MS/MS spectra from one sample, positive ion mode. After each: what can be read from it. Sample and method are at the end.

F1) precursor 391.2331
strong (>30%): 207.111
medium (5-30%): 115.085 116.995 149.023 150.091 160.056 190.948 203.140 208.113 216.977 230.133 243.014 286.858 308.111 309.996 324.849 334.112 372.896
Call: C18H32N4NaO4+; most likely C9H16N2O2 as [2M+Na]+. No structure assigned. Another ion of the same compound would help confirm this. It comes off at 48 s.
Peak formulas, by exact mass: 207.111: C9H16N2NaO2+; 150.091: C9H12NO+; 149.023: C8H5O3+

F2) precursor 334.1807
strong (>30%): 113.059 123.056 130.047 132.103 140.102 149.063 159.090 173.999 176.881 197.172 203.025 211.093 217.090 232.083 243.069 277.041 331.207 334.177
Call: Low-mass fragments fit 132.103 C6H14NO2+. No formula scored well. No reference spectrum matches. It comes off at 49 s.

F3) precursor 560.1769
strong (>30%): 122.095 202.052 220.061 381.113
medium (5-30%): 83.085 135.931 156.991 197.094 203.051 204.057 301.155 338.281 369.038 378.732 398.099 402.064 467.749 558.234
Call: Low-mass fragments fit 83.085 C6H11+. No formula scored well. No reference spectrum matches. It comes off at 53 s.

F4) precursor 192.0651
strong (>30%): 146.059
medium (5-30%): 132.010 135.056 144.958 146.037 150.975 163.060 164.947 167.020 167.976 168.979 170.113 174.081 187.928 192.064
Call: C10H10NO3+; most likely C10H9NO3 as [M+H]+. No structure assigned. It comes off at 85 s.
Peak formulas, by exact mass: 192.064: precursor; 146.059: C9H8NO+ loss of CH2O2
Possible structures for C10H9NO3 [M+H]+ (probability): 2-oxo-1,2,3,4-tetrahydroquinoline-4-carboxylic acid, O=C(O)C1CC(O)=Nc2ccccc21 (13%); something else (87%)

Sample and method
Organism or sample type: Homo sapiens
Mass spectrometer: impact
Sample metadata: extract: ethanol-water (9:1); material: feces; clinical group: healthy; method: C18 reverse phase, ESI positive, Maxis Impact HD; time: day 6
Dataset: Malawi Legume Study
Tags: Stool, metabolomics
